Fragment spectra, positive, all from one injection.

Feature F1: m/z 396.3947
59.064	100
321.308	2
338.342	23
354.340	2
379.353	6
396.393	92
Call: Ion formula probably C24H50N3O+. This ion alone may not settle the call. tR 272 s.

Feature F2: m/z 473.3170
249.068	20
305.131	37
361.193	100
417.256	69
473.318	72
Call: Ion formula probably C29H46O3P+. Estimated probability 0.72. tR 274 s.
Possible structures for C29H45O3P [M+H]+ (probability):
  CC(C)(C)c1ccc(OP(C)(=O)Oc2ccc(C(C)(C)C)cc2C(C)(C)C)c(C(C)(C)C)c1: 30%
  bis(2,4-ditert-butylphenyl) methyl phosphite, COP(Oc1ccc(C(C)(C)C)cc1C(C)(C)C)Oc1ccc(C(C)(C)C)cc1C(C)(C)C: 11%
  Cc1cc(C(C)(C)C)c(OP(O)Oc2ccc(C(C)(C)C)cc2C(C)(C)C)c(C(C)(C)C)c1: 4%
  Cc1cc(C(C)(C)C)cc(C(C)(C)C)c1OP(O)Oc1ccc(C(C)(C)C)cc1C(C)(C)C: 3%
  not listed: 52%
Peak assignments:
  473.318 = C29H46O3P+ precursor
  417.256 = C25H38O3P+ loss of C4H8
  361.193 = C21H30O3P+
  305.131 = C17H22O3P+
  249.068 = C13H14O3P+

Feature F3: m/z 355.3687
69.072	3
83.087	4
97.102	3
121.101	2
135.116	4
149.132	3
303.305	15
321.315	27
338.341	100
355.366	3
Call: Ion formula probably C22H47N2O+. Estimated probability 0.81. tR 272 s.
Peak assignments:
  355.366 = C22H47N2O+ precursor
  338.341 = C22H44NO+ loss of NH3
  135.116 = C10H15+

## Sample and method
Species: Mus musculus
Sample: strain: C57BL/6; material: dorsal root ganglia; time: 24 weeks of age; treatment: high-fat diet plus streptozotocin
Title: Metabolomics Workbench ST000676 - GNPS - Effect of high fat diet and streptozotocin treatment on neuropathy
